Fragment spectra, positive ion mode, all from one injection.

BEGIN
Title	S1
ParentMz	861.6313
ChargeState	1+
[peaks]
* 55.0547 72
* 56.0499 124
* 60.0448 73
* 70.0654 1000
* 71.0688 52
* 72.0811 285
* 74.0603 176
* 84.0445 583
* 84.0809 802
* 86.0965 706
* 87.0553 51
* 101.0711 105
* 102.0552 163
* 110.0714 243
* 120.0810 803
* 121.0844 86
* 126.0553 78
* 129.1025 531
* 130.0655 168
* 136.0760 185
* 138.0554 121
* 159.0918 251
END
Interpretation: Fragments with one fitting formula: 159.0918 C10H11N2+, 138.0554 C7H8NO2+, 136.0760 C8H10NO+, 130.0655 C9H8N+, 129.1025 C6H13N2O+, 126.0553 C6H8NO2+, 120.0810 C8H10N+, 110.0714 C5H8N3+, 102.0552 C4H8NO2+, 101.0711 C4H9N2O+, 87.0553 C3H7N2O+, 86.0965 C5H12N+, 84.0809 C5H10N+, 84.0445 C4H6NO+, 74.0603 C3H8NO+, 72.0811 C4H10N+, 70.0654 C4H8N+, 60.0448 C2H6NO+, 56.0499 C3H6N+, 55.0547 C4H7+. Often a marker: 159.0918 (tryptophan immonium), 136.0760 (tyrosine immonium), 130.0655 (indole methylene); isomers are possible. No confident formula. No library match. It comes off at 259 s.

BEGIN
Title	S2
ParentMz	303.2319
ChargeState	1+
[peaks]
* 81.0701 571 "C6H9+"
* 93.0699 230 "C7H9+"
* 95.0855 403 "C7H11+"
* 105.0699 276 "C8H9+"
* 107.0857 329 "C8H11+"
* 109.1014 392 "C8H13+"
* 119.0858 494 "C9H11+"
* 121.1014 536 "C9H13+"
* 123.1170 237 "C9H15+"
* 133.1014 232 "C10H13+"
* 135.1170 212 "C10H15+"
* 147.1170 245 "C11H15+"
* 159.1168 257 "C12H15+"
* 161.1324 255 "C12H17+"
* 173.1328 191 "C13H17+"
* 189.1639 261 "C14H21+"
* 208.8833 1000
* 226.8938 641
* 229.1951 519 "C17H25+ (C3H6O2 lost)"
* 280.8674 431
* 285.2209 270 "C20H29O+ (H2O lost)"
* 303.2319 712 "precursor"
END
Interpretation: Ion formula C20H31O2+; adduct and structure open. Confidence 1.00. It comes off at 272 s.

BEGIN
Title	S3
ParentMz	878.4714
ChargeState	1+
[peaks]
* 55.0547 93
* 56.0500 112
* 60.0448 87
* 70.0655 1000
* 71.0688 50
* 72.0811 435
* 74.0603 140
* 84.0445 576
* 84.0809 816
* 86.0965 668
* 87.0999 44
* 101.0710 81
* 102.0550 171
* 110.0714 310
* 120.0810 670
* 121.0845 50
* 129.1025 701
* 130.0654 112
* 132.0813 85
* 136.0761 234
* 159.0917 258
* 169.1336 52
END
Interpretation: Fragments with one fitting formula: 169.1336 C9H17N2O+, 159.0917 C10H11N2+, 136.0761 C8H10NO+, 132.0813 C9H10N+, 130.0654 C9H8N+, 129.1025 C6H13N2O+, 120.0810 C8H10N+, 110.0714 C5H8N3+, 102.0550 C4H8NO2+, 101.0710 C4H9N2O+, 86.0965 C5H12N+, 84.0809 C5H10N+, 84.0445 C4H6NO+, 74.0603 C3H8NO+, 72.0811 C4H10N+, 70.0655 C4H8N+, 60.0448 C2H6NO+, 56.0500 C3H6N+, 55.0547 C4H7+. Often a marker: 159.0917 (tryptophan immonium), 136.0761 (tyrosine immonium), 120.0810 (phenylalanine immonium); isomers are possible. No confident formula. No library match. It comes off at 277 s.

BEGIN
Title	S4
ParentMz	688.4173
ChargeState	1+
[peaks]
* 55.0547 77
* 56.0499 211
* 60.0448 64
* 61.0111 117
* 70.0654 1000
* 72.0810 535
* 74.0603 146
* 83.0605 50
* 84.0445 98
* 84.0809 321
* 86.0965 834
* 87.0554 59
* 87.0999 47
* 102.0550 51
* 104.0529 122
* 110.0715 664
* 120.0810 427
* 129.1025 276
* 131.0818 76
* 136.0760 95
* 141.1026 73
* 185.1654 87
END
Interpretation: Fragments with one fitting formula: 141.1026 C7H13N2O+, 136.0760 C8H10NO+, 131.0818 C5H11N2O2+, 129.1025 C6H13N2O+, 120.0810 C8H10N+, 110.0715 C5H8N3+, 102.0550 C4H8NO2+, 87.0554 C3H7N2O+, 86.0965 C5H12N+, 84.0809 C5H10N+, 84.0445 C4H6NO+, 74.0603 C3H8NO+, 72.0810 C4H10N+, 70.0654 C4H8N+, 60.0448 C2H6NO+, 56.0499 C3H6N+, 55.0547 C4H7+. Often a marker: 120.0810 (phenylalanine immonium), 110.0715 (histidine immonium), 86.0965 (leucine or isoleucine immonium); isomers are possible. Ranked ion formulas (unconfirmed): C37H58N3O9+ 0.46. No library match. It comes off at 232 s.

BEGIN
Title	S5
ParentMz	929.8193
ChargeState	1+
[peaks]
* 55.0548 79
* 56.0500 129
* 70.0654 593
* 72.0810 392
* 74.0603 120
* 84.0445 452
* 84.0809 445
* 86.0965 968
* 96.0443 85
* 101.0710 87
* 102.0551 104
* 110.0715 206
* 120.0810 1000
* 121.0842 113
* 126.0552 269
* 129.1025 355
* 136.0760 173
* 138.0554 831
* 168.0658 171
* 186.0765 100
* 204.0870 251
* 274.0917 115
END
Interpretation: Fragments with one fitting formula: 168.0658 C8H10NO3+, 138.0554 C7H8NO2+, 136.0760 C8H10NO+, 129.1025 C6H13N2O+, 126.0552 C6H8NO2+, 120.0810 C8H10N+, 110.0715 C5H8N3+, 102.0551 C4H8NO2+, 101.0710 C4H9N2O+, 96.0443 C5H6NO+, 86.0965 C5H12N+, 84.0809 C5H10N+, 84.0445 C4H6NO+, 74.0603 C3H8NO+, 72.0810 C4H10N+, 70.0654 C4H8N+, 56.0500 C3H6N+, 55.0548 C4H7+. Often a marker: 136.0760 (tyrosine immonium), 120.0810 (phenylalanine immonium), 110.0715 (histidine immonium); isomers are possible. No confident formula. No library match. It comes off at 258 s.

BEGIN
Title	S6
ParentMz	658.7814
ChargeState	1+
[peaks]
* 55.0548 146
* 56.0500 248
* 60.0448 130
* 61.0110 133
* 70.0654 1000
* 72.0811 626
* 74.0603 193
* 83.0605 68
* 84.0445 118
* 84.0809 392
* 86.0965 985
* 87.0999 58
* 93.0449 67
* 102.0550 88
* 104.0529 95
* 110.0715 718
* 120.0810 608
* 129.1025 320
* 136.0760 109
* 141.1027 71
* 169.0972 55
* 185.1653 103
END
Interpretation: Fragments with one fitting formula: 169.0972 C8H13N2O2+, 141.1027 C7H13N2O+, 136.0760 C8H10NO+, 129.1025 C6H13N2O+, 120.0810 C8H10N+, 110.0715 C5H8N3+, 102.0550 C4H8NO2+, 93.0449 C5H5N2+, 86.0965 C5H12N+, 84.0809 C5H10N+, 84.0445 C4H6NO+, 83.0605 C4H7N2+, 74.0603 C3H8NO+, 72.0811 C4H10N+, 70.0654 C4H8N+, 60.0448 C2H6NO+, 56.0500 C3H6N+, 55.0548 C4H7+. Often a marker: 120.0810 (phenylalanine immonium), 110.0715 (histidine immonium), 86.0965 (leucine or isoleucine immonium); isomers are possible. No confident formula. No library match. It comes off at 233 s.

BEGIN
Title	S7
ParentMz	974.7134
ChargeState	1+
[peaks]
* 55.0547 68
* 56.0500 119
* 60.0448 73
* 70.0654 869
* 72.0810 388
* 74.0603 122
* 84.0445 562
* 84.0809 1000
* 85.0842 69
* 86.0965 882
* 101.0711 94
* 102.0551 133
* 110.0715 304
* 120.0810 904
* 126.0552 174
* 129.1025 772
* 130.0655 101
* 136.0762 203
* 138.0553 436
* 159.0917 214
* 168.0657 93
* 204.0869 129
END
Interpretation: Fragments with one fitting formula: 168.0657 C8H10NO3+, 159.0917 C10H11N2+, 138.0553 C7H8NO2+, 136.0762 C8H10NO+, 130.0655 C9H8N+, 129.1025 C6H13N2O+, 126.0552 C6H8NO2+, 120.0810 C8H10N+, 110.0715 C5H8N3+, 102.0551 C4H8NO2+, 101.0711 C4H9N2O+, 86.0965 C5H12N+, 84.0809 C5H10N+, 84.0445 C4H6NO+, 74.0603 C3H8NO+, 72.0810 C4H10N+, 70.0654 C4H8N+, 60.0448 C2H6NO+, 56.0500 C3H6N+, 55.0547 C4H7+. Often a marker: 159.0917 (tryptophan immonium), 136.0762 (tyrosine immonium), 120.0810 (phenylalanine immonium); isomers are possible. No confident formula. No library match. It comes off at 255 s.

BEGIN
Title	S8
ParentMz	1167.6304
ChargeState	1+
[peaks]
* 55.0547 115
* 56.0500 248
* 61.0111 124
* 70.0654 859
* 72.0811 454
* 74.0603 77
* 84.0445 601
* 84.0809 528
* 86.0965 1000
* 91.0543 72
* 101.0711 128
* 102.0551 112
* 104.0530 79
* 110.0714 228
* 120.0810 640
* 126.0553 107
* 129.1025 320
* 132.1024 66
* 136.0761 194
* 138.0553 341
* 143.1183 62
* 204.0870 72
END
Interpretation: Fragments with one fitting formula: 143.1183 C7H15N2O+, 138.0553 C7H8NO2+, 136.0761 C8H10NO+, 132.1024 C6H14NO2+, 129.1025 C6H13N2O+, 126.0553 C6H8NO2+, 120.0810 C8H10N+, 110.0714 C5H8N3+, 102.0551 C4H8NO2+, 101.0711 C4H9N2O+, 91.0543 C7H7+, 86.0965 C5H12N+, 84.0809 C5H10N+, 84.0445 C4H6NO+, 74.0603 C3H8NO+, 72.0811 C4H10N+, 70.0654 C4H8N+, 56.0500 C3H6N+, 55.0547 C4H7+. Often a marker: 136.0761 (tyrosine immonium), 120.0810 (phenylalanine immonium), 110.0714 (histidine immonium); isomers are possible. No confident formula. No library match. It comes off at 251 s.

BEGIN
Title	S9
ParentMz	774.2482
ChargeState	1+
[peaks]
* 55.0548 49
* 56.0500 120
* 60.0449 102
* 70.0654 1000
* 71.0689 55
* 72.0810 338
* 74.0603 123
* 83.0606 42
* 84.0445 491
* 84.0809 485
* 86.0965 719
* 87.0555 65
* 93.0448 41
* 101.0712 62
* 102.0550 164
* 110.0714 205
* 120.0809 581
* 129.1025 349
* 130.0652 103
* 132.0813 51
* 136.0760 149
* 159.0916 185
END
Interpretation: Fragments with one fitting formula: 159.0916 C10H11N2+, 136.0760 C8H10NO+, 132.0813 C9H10N+, 130.0652 C9H8N+, 129.1025 C6H13N2O+, 120.0809 C8H10N+, 110.0714 C5H8N3+, 102.0550 C4H8NO2+, 101.0712 C4H9N2O+, 87.0555 C3H7N2O+, 86.0965 C5H12N+, 84.0809 C5H10N+, 84.0445 C4H6NO+, 74.0603 C3H8NO+, 72.0810 C4H10N+, 70.0654 C4H8N+, 60.0449 C2H6NO+, 56.0500 C3H6N+. Often a marker: 159.0916 (tryptophan immonium), 120.0809 (phenylalanine immonium), 110.0714 (histidine immonium); isomers are possible. No confident formula. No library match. It comes off at 252 s.

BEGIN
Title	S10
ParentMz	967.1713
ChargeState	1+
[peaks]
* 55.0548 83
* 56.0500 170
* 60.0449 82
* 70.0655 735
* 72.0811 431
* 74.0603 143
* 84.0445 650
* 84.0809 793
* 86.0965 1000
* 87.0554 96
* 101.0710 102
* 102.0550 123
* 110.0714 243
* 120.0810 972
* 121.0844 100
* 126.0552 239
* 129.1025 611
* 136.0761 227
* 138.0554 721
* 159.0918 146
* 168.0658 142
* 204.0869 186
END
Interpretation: Fragments with one fitting formula: 168.0658 C8H10NO3+, 159.0918 C10H11N2+, 138.0554 C7H8NO2+, 136.0761 C8H10NO+, 129.1025 C6H13N2O+, 126.0552 C6H8NO2+, 120.0810 C8H10N+, 110.0714 C5H8N3+, 102.0550 C4H8NO2+, 101.0710 C4H9N2O+, 87.0554 C3H7N2O+, 86.0965 C5H12N+, 84.0809 C5H10N+, 84.0445 C4H6NO+, 74.0603 C3H8NO+, 72.0811 C4H10N+, 70.0655 C4H8N+, 60.0449 C2H6NO+, 56.0500 C3H6N+, 55.0548 C4H7+. Often a marker: 136.0761 (tyrosine immonium), 120.0810 (phenylalanine immonium), 110.0714 (histidine immonium); isomers are possible. No confident formula. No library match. It comes off at 256 s.

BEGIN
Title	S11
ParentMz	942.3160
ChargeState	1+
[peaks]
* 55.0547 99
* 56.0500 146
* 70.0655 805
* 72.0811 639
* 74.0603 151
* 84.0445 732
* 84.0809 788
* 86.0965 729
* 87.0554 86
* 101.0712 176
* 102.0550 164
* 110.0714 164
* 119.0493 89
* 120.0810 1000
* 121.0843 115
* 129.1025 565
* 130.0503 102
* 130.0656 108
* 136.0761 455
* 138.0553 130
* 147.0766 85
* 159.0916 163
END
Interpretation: Fragments with one fitting formula: 159.0916 C10H11N2+, 147.0766 C5H11N2O3+, 138.0553 C7H8NO2+, 136.0761 C8H10NO+, 130.0656 C9H8N+, 130.0503 C5H8NO3+, 129.1025 C6H13N2O+, 120.0810 C8H10N+, 110.0714 C5H8N3+, 102.0550 C4H8NO2+, 101.0712 C4H9N2O+, 87.0554 C3H7N2O+, 86.0965 C5H12N+, 84.0809 C5H10N+, 84.0445 C4H6NO+, 74.0603 C3H8NO+, 72.0811 C4H10N+, 70.0655 C4H8N+, 56.0500 C3H6N+, 55.0547 C4H7+. Often a marker: 159.0916 (tryptophan immonium), 136.0761 (tyrosine immonium), 120.0810 (phenylalanine immonium); isomers are possible. No confident formula. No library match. It comes off at 270 s.

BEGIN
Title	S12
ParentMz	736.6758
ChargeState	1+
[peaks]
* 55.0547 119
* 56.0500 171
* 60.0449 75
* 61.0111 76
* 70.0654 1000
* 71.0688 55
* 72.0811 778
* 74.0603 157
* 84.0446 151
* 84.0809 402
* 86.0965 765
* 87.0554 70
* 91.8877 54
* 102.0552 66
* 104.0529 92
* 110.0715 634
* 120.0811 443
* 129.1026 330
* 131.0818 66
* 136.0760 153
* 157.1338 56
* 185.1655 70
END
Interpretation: Ranked ion formulas (unconfirmed): C45H90N3O2S+ 0.60. If C45H90N3O2S+: fragments: 185.1655 C10H21N2O+, 157.1338 C8H17N2O+, 136.0760 C8H10NO+, 131.0818 C5H11N2O2+, 129.1026 C6H13N2O+, 120.0811 C8H10N+, 110.0715 C5H8N3+, 104.0529 C4H10NS+, 102.0552 C4H8NO2+, 87.0554 C3H7N2O+, 86.0965 C5H12N+, 84.0809 C5H10N+, 84.0446 C4H6NO+, 74.0603 C3H8NO+, 72.0811 C4H10N+, 70.0654 C4H8N+, 61.0111 C2H5S+, 60.0449 C2H6NO+, 56.0500 C3H6N+, 55.0547 C4H7+. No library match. It comes off at 230 s.

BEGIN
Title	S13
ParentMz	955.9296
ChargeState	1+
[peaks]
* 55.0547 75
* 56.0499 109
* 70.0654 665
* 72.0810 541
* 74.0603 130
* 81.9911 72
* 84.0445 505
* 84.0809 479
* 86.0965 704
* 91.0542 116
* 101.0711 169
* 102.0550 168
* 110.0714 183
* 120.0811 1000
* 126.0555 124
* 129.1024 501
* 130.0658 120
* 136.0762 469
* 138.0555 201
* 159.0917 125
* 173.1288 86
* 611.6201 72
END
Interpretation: Fragments with one fitting formula: 173.1288 C8H17N2O2+, 159.0917 C10H11N2+, 138.0555 C7H8NO2+, 136.0762 C8H10NO+, 130.0658 C9H8N+, 129.1024 C6H13N2O+, 126.0555 C6H8NO2+, 120.0811 C8H10N+, 110.0714 C5H8N3+, 102.0550 C4H8NO2+, 101.0711 C4H9N2O+, 91.0542 C7H7+, 86.0965 C5H12N+, 84.0809 C5H10N+, 84.0445 C4H6NO+, 74.0603 C3H8NO+, 72.0810 C4H10N+, 70.0654 C4H8N+, 56.0499 C3H6N+, 55.0547 C4H7+. Often a marker: 136.0762 (tyrosine immonium), 120.0811 (phenylalanine immonium), 110.0714 (histidine immonium); isomers are possible. No confident formula. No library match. It comes off at 275 s.

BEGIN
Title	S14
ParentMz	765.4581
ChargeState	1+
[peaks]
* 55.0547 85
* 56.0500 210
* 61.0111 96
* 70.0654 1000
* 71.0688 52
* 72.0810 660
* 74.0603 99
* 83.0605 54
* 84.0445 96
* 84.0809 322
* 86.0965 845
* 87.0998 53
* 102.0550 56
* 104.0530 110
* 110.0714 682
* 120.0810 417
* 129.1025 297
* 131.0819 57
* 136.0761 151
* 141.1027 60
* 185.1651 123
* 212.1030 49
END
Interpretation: Fragments with one fitting formula: 141.1027 C7H13N2O+, 136.0761 C8H10NO+, 131.0819 C5H11N2O2+, 129.1025 C6H13N2O+, 120.0810 C8H10N+, 110.0714 C5H8N3+, 102.0550 C4H8NO2+, 86.0965 C5H12N+, 84.0809 C5H10N+, 84.0445 C4H6NO+, 83.0605 C4H7N2+, 74.0603 C3H8NO+, 72.0810 C4H10N+, 70.0654 C4H8N+, 56.0500 C3H6N+, 55.0547 C4H7+. Often a marker: 136.0761 (tyrosine immonium), 120.0810 (phenylalanine immonium), 110.0714 (histidine immonium); isomers are possible. No confident formula. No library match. It comes off at 229 s.

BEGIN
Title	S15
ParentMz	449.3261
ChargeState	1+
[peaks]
* 59.0496 223 "C3H7O+"
* 76.0395 404
* 85.0649 170 "C5H9O+"
* 89.0599 135
* 107.0855 119 "C8H11+"
* 111.0442 172 "C6H7O2+"
* 123.0805 132 "C8H11O+"
* 143.0705 239 "C7H11O3+"
* 145.1015 222 "C11H13+"
* 149.1327 157 "C11H17+"
* 187.0969 201 "C9H15O4+"
* 201.1126 523 "C10H17O4+"
* 215.1279 122 "C11H19O4+"
* 229.1435 1000 "C12H21O4+"
* 253.1955 204
* 271.2055 266 "C19H27O+"
* 289.2164 300 "C19H29O2+"
* 309.2575 357
* 310.2610 208
* 355.2624 160 "C24H35O2+ (C3H10O3 lost)"
* 373.2746 124 "C24H37O3+ (C3H8O2 lost)"
* 415.2325 220
END
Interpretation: Tentative composition C27H45O5+. Confidence 0.54. It comes off at 249 s.

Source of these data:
Species: Homo sapiens
MS platform: Q Exactive
Study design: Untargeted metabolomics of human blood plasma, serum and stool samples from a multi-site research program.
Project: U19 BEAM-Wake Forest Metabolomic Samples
Keywords: Serum, Plasma, Fecal
